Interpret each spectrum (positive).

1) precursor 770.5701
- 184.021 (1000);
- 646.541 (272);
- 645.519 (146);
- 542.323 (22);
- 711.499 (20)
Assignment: Best ion formula, uncertain: C43H81NO8P+. Eluted at 18.3 min.

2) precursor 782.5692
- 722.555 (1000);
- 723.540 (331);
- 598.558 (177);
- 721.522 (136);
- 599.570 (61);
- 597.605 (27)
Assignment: Best ion formula, uncertain: C44H81NO8P+. Eluted at 18.8 min.

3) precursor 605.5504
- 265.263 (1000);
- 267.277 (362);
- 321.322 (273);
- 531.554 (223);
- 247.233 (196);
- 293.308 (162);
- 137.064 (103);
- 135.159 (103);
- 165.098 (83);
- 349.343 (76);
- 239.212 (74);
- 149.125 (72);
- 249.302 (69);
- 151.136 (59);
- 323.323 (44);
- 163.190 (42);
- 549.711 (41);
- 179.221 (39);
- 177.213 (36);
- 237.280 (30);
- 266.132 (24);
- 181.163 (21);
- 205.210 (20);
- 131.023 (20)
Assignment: Ion formula C39H73O4+; adduct and structure open. A better scan would help confirm this. Some main peaks are unassigned, so the spectrum may be mixed. Eluted at 18.8 min.

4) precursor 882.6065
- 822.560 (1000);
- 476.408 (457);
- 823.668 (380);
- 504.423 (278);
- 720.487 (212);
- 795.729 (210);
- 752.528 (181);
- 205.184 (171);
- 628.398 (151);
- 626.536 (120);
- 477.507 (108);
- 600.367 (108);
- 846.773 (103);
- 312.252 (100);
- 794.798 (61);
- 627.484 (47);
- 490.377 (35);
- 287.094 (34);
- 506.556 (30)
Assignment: Best ion formula, uncertain: C45H89NO13P+. Another ion of the same compound would help confirm this. Eluted at 18.9 min.

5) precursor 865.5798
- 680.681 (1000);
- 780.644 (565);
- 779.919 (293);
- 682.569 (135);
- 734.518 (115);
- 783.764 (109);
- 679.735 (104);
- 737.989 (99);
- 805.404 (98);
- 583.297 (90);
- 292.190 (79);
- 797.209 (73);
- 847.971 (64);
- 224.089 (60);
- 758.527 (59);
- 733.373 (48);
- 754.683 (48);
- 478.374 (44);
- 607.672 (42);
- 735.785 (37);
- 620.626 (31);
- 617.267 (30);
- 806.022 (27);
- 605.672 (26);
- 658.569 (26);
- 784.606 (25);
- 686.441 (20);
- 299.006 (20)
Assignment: Best ion formula, uncertain: C45H86O13P+. Another ion of the same compound would help confirm this. Some main peaks are unassigned, so the spectrum may be mixed. Eluted at 19.0 min.

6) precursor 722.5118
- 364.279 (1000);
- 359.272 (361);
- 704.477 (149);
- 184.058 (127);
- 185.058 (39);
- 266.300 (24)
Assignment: Ion formula C41H73NO7P+; adduct and structure open. A better scan would help confirm this. Eluted at 19.0 min.

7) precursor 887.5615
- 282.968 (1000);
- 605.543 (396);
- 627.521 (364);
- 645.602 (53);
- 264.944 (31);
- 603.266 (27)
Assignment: Best ion formula, uncertain: C45H85NaO13P+. A better scan would help confirm this. Eluted at 19.0 min.

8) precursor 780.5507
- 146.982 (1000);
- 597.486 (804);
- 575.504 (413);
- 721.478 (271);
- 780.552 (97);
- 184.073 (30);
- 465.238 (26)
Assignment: Mass differences fit C3H9N to 721.478. Fragments: 575.504 C37H67O4+, 146.982 C2H5NaO4P+. Ion C42H80NNaO8P+, likely [M+Na]+ of C42H80NO8P; structure open. Eluted at 19.1 min.

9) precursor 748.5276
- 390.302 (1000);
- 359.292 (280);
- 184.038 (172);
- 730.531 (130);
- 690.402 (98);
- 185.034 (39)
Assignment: Ion formula C43H75NO7P+; adduct and structure open. Class: Glycerophospholipids. A better scan would help confirm this. Eluted at 19.1 min.

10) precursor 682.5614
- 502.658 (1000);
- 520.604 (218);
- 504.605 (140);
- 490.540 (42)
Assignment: Reads as inorganic or metal-containing ion. Eluted at 19.2 min.

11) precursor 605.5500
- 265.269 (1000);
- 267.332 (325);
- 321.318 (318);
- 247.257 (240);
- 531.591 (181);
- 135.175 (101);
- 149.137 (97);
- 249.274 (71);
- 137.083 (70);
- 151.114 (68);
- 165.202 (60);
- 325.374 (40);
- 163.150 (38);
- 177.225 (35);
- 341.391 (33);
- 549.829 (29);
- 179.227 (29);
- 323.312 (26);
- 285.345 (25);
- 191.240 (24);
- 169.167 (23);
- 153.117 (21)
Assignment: Best ion formula, uncertain: C39H73O4+. Some main peaks are unassigned, so the spectrum may be mixed. Eluted at 19.2 min.

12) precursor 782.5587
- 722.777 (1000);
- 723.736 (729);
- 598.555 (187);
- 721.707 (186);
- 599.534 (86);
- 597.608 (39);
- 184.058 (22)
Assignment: Best ion formula, uncertain: C42H80NNaO8P+. What was isolated is the M+2 isotope of that ion. Eluted at 19.2 min.

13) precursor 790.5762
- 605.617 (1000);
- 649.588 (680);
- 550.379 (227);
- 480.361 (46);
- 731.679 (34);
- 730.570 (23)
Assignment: Best ion formula, uncertain: C46H81NO7P+. A better scan would help confirm this. Eluted at 19.2 min.

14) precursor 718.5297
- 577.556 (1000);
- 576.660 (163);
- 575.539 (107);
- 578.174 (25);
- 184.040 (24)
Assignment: Ranked ion formulas (unconfirmed): C39H78NO6P2+ 0.41. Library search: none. Eluted at 19.3 min.

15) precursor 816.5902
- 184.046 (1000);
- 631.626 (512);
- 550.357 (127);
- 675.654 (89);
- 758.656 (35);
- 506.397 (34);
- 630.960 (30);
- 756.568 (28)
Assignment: Best ion formula, uncertain: C48H83NO7P+. A better scan would help confirm this. Eluted at 19.4 min.

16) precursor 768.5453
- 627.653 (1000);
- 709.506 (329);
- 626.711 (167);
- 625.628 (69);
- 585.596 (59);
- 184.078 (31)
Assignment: Ion formula C43H77NO8P+; adduct and structure open. What was isolated is the M+2 isotope of that ion. Eluted at 19.4 min.

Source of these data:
Species: Homo sapiens
Mass spectrometer: LTQ Orbitrap Velos
Preparation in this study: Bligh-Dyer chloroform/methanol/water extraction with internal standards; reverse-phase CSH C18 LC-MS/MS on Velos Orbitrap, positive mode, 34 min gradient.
Strain: HEK293T
Material: cells
Time: 48 h
Project: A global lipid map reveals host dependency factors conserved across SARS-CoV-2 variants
